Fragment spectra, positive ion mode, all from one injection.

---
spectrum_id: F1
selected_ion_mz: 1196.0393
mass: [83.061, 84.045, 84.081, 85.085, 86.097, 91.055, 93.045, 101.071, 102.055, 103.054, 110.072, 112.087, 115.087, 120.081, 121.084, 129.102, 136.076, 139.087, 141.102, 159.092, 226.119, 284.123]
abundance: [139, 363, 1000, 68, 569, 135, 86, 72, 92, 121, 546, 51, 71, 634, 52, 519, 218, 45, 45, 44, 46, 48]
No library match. No formula scored well. Fragments with one fitting formula: 120.081 C8H10N+, 115.087 C5H11N2O+, 112.087 C5H10N3+, 110.072 C5H8N3+, 103.054 C8H7+, 102.055 C4H8NO2+, 101.071 C4H9N2O+, 93.045 C5H5N2+, 91.055 C7H7+, 86.097 C5H12N+, 84.081 C5H10N+, 84.045 C4H6NO+, 83.061 C4H7N2+. Possible markers: 120.081 (phenylalanine immonium), 110.072 (histidine immonium), 86.097 (leucine or isoleucine immonium). Eluted at 6.0 min.

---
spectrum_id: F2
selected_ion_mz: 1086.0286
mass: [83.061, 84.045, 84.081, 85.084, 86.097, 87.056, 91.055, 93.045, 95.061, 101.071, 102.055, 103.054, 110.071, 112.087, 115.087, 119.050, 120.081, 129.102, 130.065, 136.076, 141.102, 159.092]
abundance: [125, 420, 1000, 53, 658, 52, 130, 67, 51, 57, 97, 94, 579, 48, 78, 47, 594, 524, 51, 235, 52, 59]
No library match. No formula scored well. Fragments with one fitting formula: 159.092 C10H11N2+, 130.065 C9H8N+, 120.081 C8H10N+, 115.087 C5H11N2O+, 110.071 C5H8N3+, 103.054 C8H7+, 102.055 C4H8NO2+, 101.071 C4H9N2O+, 95.061 C5H7N2+, 93.045 C5H5N2+, 91.055 C7H7+, 87.056 C3H7N2O+, 86.097 C5H12N+, 84.081 C5H10N+, 84.045 C4H6NO+, 83.061 C4H7N2+. Possible markers: 120.081 (phenylalanine immonium), 110.071 (histidine immonium), 86.097 (leucine or isoleucine immonium). Eluted at 6.0 min.

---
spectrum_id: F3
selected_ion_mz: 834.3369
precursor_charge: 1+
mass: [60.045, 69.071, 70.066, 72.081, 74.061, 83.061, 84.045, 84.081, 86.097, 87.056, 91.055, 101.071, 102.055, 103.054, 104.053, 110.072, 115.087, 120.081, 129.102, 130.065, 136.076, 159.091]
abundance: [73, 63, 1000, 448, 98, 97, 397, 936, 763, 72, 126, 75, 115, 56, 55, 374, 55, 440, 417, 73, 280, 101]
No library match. No formula scored well. Fragments with one fitting formula: 159.091 C10H11N2+, 130.065 C9H8N+, 120.081 C8H10N+, 115.087 C5H11N2O+, 110.072 C5H8N3+, 103.054 C8H7+, 102.055 C4H8NO2+, 101.071 C4H9N2O+, 91.055 C7H7+, 87.056 C3H7N2O+, 86.097 C5H12N+, 84.081 C5H10N+, 84.045 C4H6NO+, 83.061 C4H7N2+, 74.061 C3H8NO+, 72.081 C4H10N+, 70.066 C4H8N+, 69.071 C5H9+, 60.045 C2H6NO+. Possible markers: 120.081 (phenylalanine immonium), 110.072 (histidine immonium), 86.097 (leucine or isoleucine immonium). Eluted at 6.0 min.

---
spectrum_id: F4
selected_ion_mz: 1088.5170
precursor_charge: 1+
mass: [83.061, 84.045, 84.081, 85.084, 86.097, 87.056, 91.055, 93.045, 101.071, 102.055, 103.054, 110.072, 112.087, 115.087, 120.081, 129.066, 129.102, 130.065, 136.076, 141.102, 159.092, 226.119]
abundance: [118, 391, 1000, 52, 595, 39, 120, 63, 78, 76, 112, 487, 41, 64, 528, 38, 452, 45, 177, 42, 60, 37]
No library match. No formula scored well. Fragments with one fitting formula: 159.092 C10H11N2+, 120.081 C8H10N+, 115.087 C5H11N2O+, 110.072 C5H8N3+, 103.054 C8H7+, 102.055 C4H8NO2+, 101.071 C4H9N2O+, 93.045 C5H5N2+, 91.055 C7H7+, 86.097 C5H12N+, 84.081 C5H10N+, 84.045 C4H6NO+, 83.061 C4H7N2+. Possible markers: 120.081 (phenylalanine immonium), 110.072 (histidine immonium), 86.097 (leucine or isoleucine immonium). Eluted at 6.0 min.

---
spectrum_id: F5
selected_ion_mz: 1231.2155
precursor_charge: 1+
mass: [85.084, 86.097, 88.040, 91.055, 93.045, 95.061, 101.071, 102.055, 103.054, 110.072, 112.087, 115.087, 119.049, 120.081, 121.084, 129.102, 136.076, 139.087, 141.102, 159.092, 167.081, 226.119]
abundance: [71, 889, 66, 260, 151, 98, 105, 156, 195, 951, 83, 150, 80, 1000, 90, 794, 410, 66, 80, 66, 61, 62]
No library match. No formula scored well. Fragments with one fitting formula: 159.092 C10H11N2+, 120.081 C8H10N+, 115.087 C5H11N2O+, 112.087 C5H10N3+, 110.072 C5H8N3+, 103.054 C8H7+, 102.055 C4H8NO2+, 101.071 C4H9N2O+, 95.061 C5H7N2+, 93.045 C5H5N2+, 91.055 C7H7+, 88.040 C3H6NO2+, 86.097 C5H12N+. Possible markers: 120.081 (phenylalanine immonium), 110.072 (histidine immonium), 91.055 (benzyl or tropylium). Eluted at 6.0 min.

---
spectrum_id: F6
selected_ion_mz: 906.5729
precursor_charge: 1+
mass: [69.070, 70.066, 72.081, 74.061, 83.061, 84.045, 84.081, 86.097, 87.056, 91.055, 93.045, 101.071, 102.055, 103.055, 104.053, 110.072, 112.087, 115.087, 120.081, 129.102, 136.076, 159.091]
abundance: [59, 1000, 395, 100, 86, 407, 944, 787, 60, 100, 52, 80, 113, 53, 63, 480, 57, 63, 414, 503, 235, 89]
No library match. No formula scored well. Fragments with one fitting formula: 159.091 C10H11N2+, 120.081 C8H10N+, 115.087 C5H11N2O+, 112.087 C5H10N3+, 110.072 C5H8N3+, 103.055 C8H7+, 102.055 C4H8NO2+, 101.071 C4H9N2O+, 93.045 C5H5N2+, 91.055 C7H7+, 87.056 C3H7N2O+, 86.097 C5H12N+, 84.081 C5H10N+, 84.045 C4H6NO+, 83.061 C4H7N2+, 74.061 C3H8NO+, 72.081 C4H10N+, 70.066 C4H8N+, 69.070 C5H9+. Possible markers: 120.081 (phenylalanine immonium), 110.072 (histidine immonium), 86.097 (leucine or isoleucine immonium). Eluted at 6.1 min.

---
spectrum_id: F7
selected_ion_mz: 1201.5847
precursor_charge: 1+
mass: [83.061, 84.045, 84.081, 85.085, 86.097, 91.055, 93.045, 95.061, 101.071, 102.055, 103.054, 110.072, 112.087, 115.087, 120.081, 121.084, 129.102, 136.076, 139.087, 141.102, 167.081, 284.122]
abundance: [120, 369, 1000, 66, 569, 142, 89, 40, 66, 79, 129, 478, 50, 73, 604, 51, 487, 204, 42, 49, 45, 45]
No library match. No formula scored well. Fragments with one fitting formula: 120.081 C8H10N+, 115.087 C5H11N2O+, 112.087 C5H10N3+, 110.072 C5H8N3+, 103.054 C8H7+, 102.055 C4H8NO2+, 101.071 C4H9N2O+, 93.045 C5H5N2+, 91.055 C7H7+, 86.097 C5H12N+, 84.081 C5H10N+, 84.045 C4H6NO+, 83.061 C4H7N2+. Possible markers: 120.081 (phenylalanine immonium), 110.072 (histidine immonium), 86.097 (leucine or isoleucine immonium). Eluted at 6.1 min.

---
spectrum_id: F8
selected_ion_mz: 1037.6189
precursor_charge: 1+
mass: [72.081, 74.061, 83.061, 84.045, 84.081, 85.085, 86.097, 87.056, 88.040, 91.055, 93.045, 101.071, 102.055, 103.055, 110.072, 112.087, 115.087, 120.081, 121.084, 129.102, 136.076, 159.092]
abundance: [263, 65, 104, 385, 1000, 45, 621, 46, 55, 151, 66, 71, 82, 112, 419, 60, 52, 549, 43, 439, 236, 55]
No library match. No formula scored well. Fragments with one fitting formula: 159.092 C10H11N2+, 120.081 C8H10N+, 115.087 C5H11N2O+, 112.087 C5H10N3+, 110.072 C5H8N3+, 103.055 C8H7+, 102.055 C4H8NO2+, 101.071 C4H9N2O+, 93.045 C5H5N2+, 91.055 C7H7+, 88.040 C3H6NO2+, 86.097 C5H12N+, 84.081 C5H10N+, 84.045 C4H6NO+, 83.061 C4H7N2+, 74.061 C3H8NO+, 72.081 C4H10N+. Possible markers: 120.081 (phenylalanine immonium), 110.072 (histidine immonium), 91.055 (benzyl or tropylium). Eluted at 6.1 min.

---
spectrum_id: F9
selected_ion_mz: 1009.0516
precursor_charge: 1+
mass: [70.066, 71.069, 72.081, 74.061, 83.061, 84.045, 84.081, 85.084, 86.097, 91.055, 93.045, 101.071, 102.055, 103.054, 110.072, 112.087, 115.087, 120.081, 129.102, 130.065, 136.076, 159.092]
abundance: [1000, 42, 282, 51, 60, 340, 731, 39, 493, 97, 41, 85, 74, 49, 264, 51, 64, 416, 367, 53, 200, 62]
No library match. No formula scored well. Fragments with one fitting formula: 159.092 C10H11N2+, 130.065 C9H8N+, 120.081 C8H10N+, 115.087 C5H11N2O+, 112.087 C5H10N3+, 110.072 C5H8N3+, 102.055 C4H8NO2+, 101.071 C4H9N2O+, 91.055 C7H7+, 86.097 C5H12N+, 84.081 C5H10N+, 84.045 C4H6NO+, 83.061 C4H7N2+, 74.061 C3H8NO+, 72.081 C4H10N+, 70.066 C4H8N+. Possible markers: 120.081 (phenylalanine immonium), 110.072 (histidine immonium), 86.097 (leucine or isoleucine immonium). Eluted at 6.1 min.

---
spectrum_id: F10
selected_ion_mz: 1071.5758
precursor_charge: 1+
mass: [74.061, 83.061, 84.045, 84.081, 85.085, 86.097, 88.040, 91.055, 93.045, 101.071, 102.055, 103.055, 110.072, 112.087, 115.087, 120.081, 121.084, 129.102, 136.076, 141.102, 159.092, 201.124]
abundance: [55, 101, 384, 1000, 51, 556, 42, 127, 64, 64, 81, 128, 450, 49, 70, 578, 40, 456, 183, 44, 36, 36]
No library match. No formula scored well. Fragments with one fitting formula: 120.081 C8H10N+, 115.087 C5H11N2O+, 110.072 C5H8N3+, 103.055 C8H7+, 102.055 C4H8NO2+, 101.071 C4H9N2O+, 93.045 C5H5N2+, 91.055 C7H7+, 86.097 C5H12N+, 84.081 C5H10N+, 84.045 C4H6NO+, 83.061 C4H7N2+, 74.061 C3H8NO+. Possible markers: 120.081 (phenylalanine immonium), 110.072 (histidine immonium), 86.097 (leucine or isoleucine immonium). Eluted at 6.1 min.

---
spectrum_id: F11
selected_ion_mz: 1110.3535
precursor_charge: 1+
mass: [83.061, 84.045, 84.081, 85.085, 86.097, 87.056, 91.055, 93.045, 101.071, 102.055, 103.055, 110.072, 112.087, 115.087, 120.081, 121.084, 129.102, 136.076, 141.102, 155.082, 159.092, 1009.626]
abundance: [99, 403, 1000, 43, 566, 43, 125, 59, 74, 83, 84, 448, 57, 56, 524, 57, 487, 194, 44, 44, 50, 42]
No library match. No formula scored well. Fragments with one fitting formula: 159.092 C10H11N2+, 120.081 C8H10N+, 115.087 C5H11N2O+, 112.087 C5H10N3+, 110.072 C5H8N3+, 103.055 C8H7+, 102.055 C4H8NO2+, 101.071 C4H9N2O+, 93.045 C5H5N2+, 91.055 C7H7+, 86.097 C5H12N+, 84.081 C5H10N+, 84.045 C4H6NO+, 83.061 C4H7N2+. Possible markers: 120.081 (phenylalanine immonium), 110.072 (histidine immonium), 86.097 (leucine or isoleucine immonium). Eluted at 6.1 min.

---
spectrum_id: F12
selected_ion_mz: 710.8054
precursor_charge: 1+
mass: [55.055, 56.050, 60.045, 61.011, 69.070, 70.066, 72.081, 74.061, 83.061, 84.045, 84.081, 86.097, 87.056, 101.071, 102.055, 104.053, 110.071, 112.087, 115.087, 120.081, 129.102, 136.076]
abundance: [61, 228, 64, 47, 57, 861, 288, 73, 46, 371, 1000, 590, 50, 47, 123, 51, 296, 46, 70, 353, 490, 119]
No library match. No formula scored well. Fragments with one fitting formula: 120.081 C8H10N+, 115.087 C5H11N2O+, 110.071 C5H8N3+, 102.055 C4H8NO2+, 86.097 C5H12N+, 84.081 C5H10N+, 84.045 C4H6NO+, 74.061 C3H8NO+, 72.081 C4H10N+, 70.066 C4H8N+, 69.070 C5H9+, 60.045 C2H6NO+, 56.050 C3H6N+, 55.055 C4H7+. Possible markers: 120.081 (phenylalanine immonium), 110.071 (histidine immonium), 86.097 (leucine or isoleucine immonium). Eluted at 6.1 min.

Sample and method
Sample origin: Golden Syrian hamster
Mass spectrometer: Q Exactive Plus
Study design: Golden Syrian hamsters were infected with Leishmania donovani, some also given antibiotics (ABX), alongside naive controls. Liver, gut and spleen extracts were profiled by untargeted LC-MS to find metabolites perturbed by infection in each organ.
Material: liver
Health: uninfected
Method: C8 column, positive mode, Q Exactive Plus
Treatment: no antibiotics
Data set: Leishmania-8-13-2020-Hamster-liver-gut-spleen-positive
